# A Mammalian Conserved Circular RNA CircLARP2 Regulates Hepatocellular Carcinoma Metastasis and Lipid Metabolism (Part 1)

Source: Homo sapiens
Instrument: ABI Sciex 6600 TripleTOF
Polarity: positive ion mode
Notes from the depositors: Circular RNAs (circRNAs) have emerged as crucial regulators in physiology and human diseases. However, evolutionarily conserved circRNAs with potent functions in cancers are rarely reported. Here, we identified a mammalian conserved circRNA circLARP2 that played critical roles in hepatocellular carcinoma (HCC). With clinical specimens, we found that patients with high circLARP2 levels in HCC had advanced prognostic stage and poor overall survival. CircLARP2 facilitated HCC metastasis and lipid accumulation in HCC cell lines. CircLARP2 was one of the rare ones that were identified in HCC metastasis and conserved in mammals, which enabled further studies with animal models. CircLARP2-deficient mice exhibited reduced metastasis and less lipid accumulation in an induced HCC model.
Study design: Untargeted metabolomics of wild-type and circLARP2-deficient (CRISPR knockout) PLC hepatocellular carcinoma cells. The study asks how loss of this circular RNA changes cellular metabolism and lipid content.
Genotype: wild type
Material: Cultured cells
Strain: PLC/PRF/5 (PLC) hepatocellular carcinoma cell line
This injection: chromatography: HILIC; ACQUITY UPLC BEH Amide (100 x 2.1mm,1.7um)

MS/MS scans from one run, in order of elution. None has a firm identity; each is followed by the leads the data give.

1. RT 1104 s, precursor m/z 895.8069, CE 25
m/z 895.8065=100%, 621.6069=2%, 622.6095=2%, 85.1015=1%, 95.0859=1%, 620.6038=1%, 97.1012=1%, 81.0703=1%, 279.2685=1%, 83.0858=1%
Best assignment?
Best ion formula, uncertain: C57H108NaO5+. This ion alone may not settle the call. Estimated probability 0.78.
Peak assignments: 81.0703 C6H9+; 83.0858 C6H11+; 85.1015 C6H13+; 95.0859 C7H11+; 97.1012 C7H13+; 279.2685 C19H35O+; 895.8065 C57H108NaO5+ (precursor)

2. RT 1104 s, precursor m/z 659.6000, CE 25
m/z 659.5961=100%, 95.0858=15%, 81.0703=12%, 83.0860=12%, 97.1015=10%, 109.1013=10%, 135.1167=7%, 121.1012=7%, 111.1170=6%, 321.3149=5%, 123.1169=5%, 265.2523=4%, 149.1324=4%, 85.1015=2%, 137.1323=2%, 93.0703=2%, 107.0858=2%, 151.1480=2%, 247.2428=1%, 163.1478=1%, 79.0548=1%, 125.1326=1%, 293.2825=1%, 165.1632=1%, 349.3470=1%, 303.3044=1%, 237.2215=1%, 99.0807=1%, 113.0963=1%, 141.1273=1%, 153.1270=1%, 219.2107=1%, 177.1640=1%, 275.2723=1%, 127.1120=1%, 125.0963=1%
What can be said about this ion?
By mass alone: 163.1478 C12H19+, 151.1480 C11H19+, 149.1324 C11H17+, 141.1273 C9H17O+, 137.1323 C10H17+, 135.1167 C10H15+, 125.1326 C9H17+, 123.1169 C9H15+, 121.1012 C9H13+, 113.0963 C7H13O+, 111.1170 C8H15+, 109.1013 C8H13+, 107.0858 C8H11+, 99.0807 C6H11O+, 97.1015 C7H13+, 95.0858 C7H11+, 93.0703 C7H9+, 85.1015 C6H13+, 83.0860 C6H11+, 81.0703 C6H9+, 79.0548 C6H7+.

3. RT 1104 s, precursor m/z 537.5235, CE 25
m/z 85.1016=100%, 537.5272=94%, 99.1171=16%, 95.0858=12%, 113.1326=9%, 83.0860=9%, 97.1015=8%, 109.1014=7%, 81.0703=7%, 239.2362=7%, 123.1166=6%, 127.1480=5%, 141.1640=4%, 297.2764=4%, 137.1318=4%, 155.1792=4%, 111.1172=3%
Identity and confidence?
Ranked ion formulas (unconfirmed): C35H69O3+, score 0.87. The first would be C35H68O3 as [M+H]+. Under C35H69O3+: fragments: 239.2362 C16H31O+, 141.1640 C10H21+, 127.1480 C9H19+, 123.1166 C9H15+, 113.1326 C8H17+, 109.1014 C8H13+, 99.1171 C7H15+, 97.1015 C7H13+, 95.0858 C7H11+, 85.1016 C6H13+, 83.0860 C6H11+, 81.0703 C6H9+.

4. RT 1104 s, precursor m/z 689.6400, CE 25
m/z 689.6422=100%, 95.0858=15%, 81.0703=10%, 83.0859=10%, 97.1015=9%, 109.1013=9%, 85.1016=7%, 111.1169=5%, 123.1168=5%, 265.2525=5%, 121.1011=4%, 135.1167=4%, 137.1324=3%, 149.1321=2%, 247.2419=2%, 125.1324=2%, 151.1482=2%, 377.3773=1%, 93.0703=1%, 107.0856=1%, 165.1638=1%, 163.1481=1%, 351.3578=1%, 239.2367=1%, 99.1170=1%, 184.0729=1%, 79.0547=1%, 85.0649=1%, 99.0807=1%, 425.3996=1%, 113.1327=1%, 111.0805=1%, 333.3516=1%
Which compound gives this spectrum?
Likely formula C45H86O5 ([M+H-H2O]+, ion C45H85O4+). Estimated probability 0.88.
Peak assignments: 79.0547 C6H7+; 81.0703 C6H9+; 83.0859 C6H11+; 85.0649 C5H9O+; 85.1016 C6H13+; 93.0703 C7H9+; 95.0858 C7H11+; 97.1015 C7H13+; 99.1170 C7H15+; 107.0856 C8H11+; 109.1013 C8H13+; 111.1169 C8H15+; 121.1011 C9H13+; 123.1168 C9H15+; 125.1324 C9H17+; 135.1167 C10H15+; 137.1324 C10H17+; 149.1321 C11H17+; 151.1482 C11H19+; 163.1481 C12H19+; 165.1638 C12H21+; 239.2367 C16H31O+; 247.2419 C18H31+; 265.2525 C18H33O+; 377.3773 C26H49O+; 689.6422 C45H85O4+ (precursor)

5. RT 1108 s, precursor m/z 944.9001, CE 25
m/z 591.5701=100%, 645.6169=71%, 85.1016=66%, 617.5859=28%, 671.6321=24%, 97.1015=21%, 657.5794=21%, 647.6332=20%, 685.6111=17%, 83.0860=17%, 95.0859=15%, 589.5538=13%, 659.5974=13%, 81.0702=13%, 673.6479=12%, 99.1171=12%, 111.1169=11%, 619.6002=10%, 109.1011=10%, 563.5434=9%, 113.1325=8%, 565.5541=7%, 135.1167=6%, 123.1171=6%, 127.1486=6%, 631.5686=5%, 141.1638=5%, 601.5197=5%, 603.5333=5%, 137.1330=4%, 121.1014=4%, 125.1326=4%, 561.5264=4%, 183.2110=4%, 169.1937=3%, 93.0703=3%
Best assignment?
Best ion formula, uncertain: C61H118NO5+.
Peak assignments: 81.0702 C6H9+; 83.0860 C6H11+; 85.1016 C6H13+; 95.0859 C7H11+; 97.1015 C7H13+; 99.1171 C7H15+; 109.1011 C8H13+; 111.1169 C8H15+; 113.1325 C8H17+; 123.1171 C9H15+; 127.1486 C9H19+; 135.1167 C10H15+; 137.1330 C10H17+; 141.1638 C10H21+; 565.5541 C37H73O3+; 591.5701 C39H75O3+; 603.5333 C39H71O4+; 617.5859 C41H77O3+; 631.5686 C41H75O4+; 645.6169 C43H81O3+; 647.6332 C43H83O3+; 659.5974 C43H79O4+; 673.6479 C45H85O3+

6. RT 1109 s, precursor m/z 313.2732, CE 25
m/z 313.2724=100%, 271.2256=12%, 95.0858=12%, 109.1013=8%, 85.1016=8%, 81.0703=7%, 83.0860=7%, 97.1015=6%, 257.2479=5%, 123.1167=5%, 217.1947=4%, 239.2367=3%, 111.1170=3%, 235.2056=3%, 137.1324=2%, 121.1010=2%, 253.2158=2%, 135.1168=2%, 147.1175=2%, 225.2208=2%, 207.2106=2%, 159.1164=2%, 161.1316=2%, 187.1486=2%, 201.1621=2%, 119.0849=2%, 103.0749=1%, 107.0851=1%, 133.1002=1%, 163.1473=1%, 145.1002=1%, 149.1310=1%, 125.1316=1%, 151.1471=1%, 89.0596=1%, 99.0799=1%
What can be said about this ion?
Ion formula C19H37O3+; adduct and structure open. Possibly formed in the source. Estimated probability 1.00.
Peak assignments: 81.0703 C6H9+; 83.0860 C6H11+; 85.1016 C6H13+; 95.0858 C7H11+; 97.1015 C7H13+; 99.0799 C6H11O+; 103.0749 C5H11O2+; 107.0851 C8H11+; 109.1013 C8H13+; 111.1170 C8H15+; 119.0849 C9H11+; 121.1010 C9H13+; 123.1167 C9H15+; 135.1168 C10H15+; 137.1324 C10H17+; 147.1175 C11H15+; 159.1164 C12H15+; 207.2106 C15H27+; 217.1947 C16H25+ (loss of C3H12O3); 225.2208 C15H29O+ (loss of C4H8O2); 235.2056 C16H27O+ (loss of C3H10O2); 239.2367 C16H31O+ (loss of C3H6O2); 253.2158 C16H29O2+ (loss of C3H8O); 257.2479 C16H33O2+ (loss of C3H4O); 313.2724 C19H37O3+ (precursor)

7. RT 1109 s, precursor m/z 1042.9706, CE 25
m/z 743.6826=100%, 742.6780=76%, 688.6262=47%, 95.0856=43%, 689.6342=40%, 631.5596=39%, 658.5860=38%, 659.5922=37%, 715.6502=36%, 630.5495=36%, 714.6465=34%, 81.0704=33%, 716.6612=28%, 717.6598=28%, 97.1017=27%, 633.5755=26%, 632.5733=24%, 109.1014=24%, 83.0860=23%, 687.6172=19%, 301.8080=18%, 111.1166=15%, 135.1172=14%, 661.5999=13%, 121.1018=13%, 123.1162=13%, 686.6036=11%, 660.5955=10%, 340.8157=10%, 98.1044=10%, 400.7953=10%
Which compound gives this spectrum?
Best ion formula, uncertain: C67H128NO6+.

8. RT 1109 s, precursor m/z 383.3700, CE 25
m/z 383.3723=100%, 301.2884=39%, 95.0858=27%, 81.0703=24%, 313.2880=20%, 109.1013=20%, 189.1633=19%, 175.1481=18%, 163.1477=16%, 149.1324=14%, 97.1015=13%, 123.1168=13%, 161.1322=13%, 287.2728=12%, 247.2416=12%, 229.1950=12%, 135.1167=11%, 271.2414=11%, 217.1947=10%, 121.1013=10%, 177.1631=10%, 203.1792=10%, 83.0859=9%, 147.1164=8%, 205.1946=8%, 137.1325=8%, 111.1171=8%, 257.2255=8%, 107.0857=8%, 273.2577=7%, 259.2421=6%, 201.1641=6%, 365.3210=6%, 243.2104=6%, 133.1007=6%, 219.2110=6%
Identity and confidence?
By mass alone: 161.1322 C12H17+, 149.1324 C11H17+, 137.1325 C10H17+, 135.1167 C10H15+, 123.1168 C9H15+, 121.1013 C9H13+, 111.1171 C8H15+, 109.1013 C8H13+, 107.0857 C8H11+, 97.1015 C7H13+, 95.0858 C7H11+, 83.0859 C6H11+, 81.0703 C6H9+.

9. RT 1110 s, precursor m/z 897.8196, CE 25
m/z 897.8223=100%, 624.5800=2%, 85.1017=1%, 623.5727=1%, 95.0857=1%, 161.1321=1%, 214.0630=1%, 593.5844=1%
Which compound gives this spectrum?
Best ion formula, uncertain: C57H110NaO5+. This scan alone may not settle the call.

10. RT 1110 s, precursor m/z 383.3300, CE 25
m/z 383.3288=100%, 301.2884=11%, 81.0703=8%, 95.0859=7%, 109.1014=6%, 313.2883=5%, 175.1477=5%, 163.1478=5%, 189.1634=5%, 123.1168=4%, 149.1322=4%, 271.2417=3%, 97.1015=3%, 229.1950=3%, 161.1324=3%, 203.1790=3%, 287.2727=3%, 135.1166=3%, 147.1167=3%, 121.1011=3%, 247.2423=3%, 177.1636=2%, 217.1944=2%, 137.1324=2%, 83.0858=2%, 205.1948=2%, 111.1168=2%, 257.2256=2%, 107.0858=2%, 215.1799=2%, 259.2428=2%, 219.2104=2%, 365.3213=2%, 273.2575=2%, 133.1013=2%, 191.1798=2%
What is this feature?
Ranked ion formulas (unconfirmed): C27H43O+, score 0.96. Under C27H43O+: fragments: 365.3213 C27H41+, 313.2883 C23H37+, 301.2884 C22H37+, 287.2727 C21H35+, 273.2575 C20H33+, 271.2417 C20H31+, 259.2428 C19H31+, 247.2423 C18H31+, 229.1950 C17H25+, 219.2104 C16H27+, 217.1944 C16H25+, 215.1799 C16H23+, 205.1948 C15H25+, 203.1790 C15H23+, 191.1798 C14H23+, 189.1634 C14H21+, 177.1636 C13H21+, 175.1477 C13H19+, 163.1478 C12H19+, 161.1324 C12H17+, 149.1322 C11H17+, 147.1167 C11H15+, 137.1324 C10H17+, 135.1166 C10H15+, 133.1013 C10H13+, 123.1168 C9H15+, 121.1011 C9H13+, 111.1168 C8H15+, 109.1014 C8H13+, 107.0858 C8H11+, 97.1015 C7H13+, 95.0859 C7H11+, 83.0858 C6H11+, 81.0703 C6H9+. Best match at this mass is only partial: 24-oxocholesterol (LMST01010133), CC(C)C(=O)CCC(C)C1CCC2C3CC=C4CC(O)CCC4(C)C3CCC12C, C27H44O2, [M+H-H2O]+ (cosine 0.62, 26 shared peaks). The spectrum may be mixed.

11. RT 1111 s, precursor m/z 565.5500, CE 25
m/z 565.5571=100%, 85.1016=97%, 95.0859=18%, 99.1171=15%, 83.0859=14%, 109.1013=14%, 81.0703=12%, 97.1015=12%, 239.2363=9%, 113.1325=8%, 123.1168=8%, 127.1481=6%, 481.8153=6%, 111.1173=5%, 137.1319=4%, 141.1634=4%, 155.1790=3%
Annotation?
By mass alone: 127.1481 C9H19+, 123.1168 C9H15+, 113.1325 C8H17+, 111.1173 C8H15+, 109.1013 C8H13+, 99.1171 C7H15+, 97.1015 C7H13+, 95.0859 C7H11+, 85.1016 C6H13+, 83.0859 C6H11+, 81.0703 C6H9+.

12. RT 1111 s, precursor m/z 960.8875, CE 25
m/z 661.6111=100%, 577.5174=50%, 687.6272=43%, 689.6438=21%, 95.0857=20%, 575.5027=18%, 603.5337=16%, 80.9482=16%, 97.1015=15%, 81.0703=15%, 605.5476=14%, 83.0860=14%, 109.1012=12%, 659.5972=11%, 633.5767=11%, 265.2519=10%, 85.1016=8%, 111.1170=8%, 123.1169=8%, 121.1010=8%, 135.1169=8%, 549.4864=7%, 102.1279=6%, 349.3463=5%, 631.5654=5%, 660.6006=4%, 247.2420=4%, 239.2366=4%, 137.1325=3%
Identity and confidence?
By mass alone: 135.1169 C10H15+, 123.1169 C9H15+, 121.1010 C9H13+, 111.1170 C8H15+, 109.1012 C8H13+, 102.1279 C6H16N+, 97.1015 C7H13+, 95.0857 C7H11+, 85.1016 C6H13+, 83.0860 C6H11+, 81.0703 C6H9+.

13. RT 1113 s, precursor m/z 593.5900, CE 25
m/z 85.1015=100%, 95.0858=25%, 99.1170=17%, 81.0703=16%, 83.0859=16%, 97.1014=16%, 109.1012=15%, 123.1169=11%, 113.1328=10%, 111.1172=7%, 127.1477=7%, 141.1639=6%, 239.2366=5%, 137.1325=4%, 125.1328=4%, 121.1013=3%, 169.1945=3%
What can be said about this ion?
By mass alone: 141.1639 C10H21+, 123.1169 C9H15+, 113.1328 C8H17+, 111.1172 C8H15+, 109.1012 C8H13+, 99.1170 C7H15+, 97.1014 C7H13+, 95.0858 C7H11+, 85.1015 C6H13+, 83.0859 C6H11+, 81.0703 C6H9+.

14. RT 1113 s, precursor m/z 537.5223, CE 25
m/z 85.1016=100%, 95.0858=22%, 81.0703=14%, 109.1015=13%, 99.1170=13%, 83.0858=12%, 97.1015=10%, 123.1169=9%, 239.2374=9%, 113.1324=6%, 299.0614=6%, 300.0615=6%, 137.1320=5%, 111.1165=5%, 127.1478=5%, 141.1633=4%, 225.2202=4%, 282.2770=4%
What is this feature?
Ranked ion formulas (unconfirmed): C35H69O3+, score 0.84. The first would be C35H68O3 as [M+H]+. Under C35H69O3+: peaks explained: 239.2374 C16H31O+, 141.1633 C10H21+, 137.1320 C10H17+, 127.1478 C9H19+, 123.1169 C9H15+, 113.1324 C8H17+, 111.1165 C8H15+, 109.1015 C8H13+, 99.1170 C7H15+, 97.1015 C7H13+, 95.0858 C7H11+, 85.1016 C6H13+, 83.0858 C6H11+, 81.0703 C6H9+.

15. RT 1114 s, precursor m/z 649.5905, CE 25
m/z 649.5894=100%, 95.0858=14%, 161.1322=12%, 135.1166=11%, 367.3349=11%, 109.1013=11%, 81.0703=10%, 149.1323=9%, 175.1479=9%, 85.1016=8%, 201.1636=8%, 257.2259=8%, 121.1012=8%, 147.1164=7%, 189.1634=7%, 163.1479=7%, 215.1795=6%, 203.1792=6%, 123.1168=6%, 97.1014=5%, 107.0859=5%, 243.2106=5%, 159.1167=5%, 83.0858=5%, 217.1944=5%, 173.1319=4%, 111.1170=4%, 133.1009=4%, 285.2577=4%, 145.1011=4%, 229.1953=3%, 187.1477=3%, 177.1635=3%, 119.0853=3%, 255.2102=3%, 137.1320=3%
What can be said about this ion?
Likely formula C45H76O2 ([M+H]+, ion C45H77O2+). Estimated probability 0.79.
Peak assignments: 81.0703 C6H9+; 83.0858 C6H11+; 85.1016 C6H13+; 95.0858 C7H11+; 97.1014 C7H13+; 107.0859 C8H11+; 109.1013 C8H13+; 111.1170 C8H15+; 119.0853 C9H11+; 121.1012 C9H13+; 123.1168 C9H15+; 133.1009 C10H13+; 135.1166 C10H15+; 137.1320 C10H17+; 145.1011 C11H13+; 147.1164 C11H15+; 149.1323 C11H17+; 159.1167 C12H15+; 161.1322 C12H17+; 163.1479 C12H19+; 173.1319 C13H17+; 175.1479 C13H19+; 177.1635 C13H21+; 187.1477 C14H19+; 189.1634 C14H21+; 201.1636 C15H21+; 203.1792 C15H23+; 215.1795 C16H23+; 217.1944 C16H25+; 229.1953 C17H25+; 243.2106 C18H27+; 255.2102 C19H27+; 257.2259 C19H29+; 285.2577 C21H33+; 649.5894 C45H77O2+ (precursor)
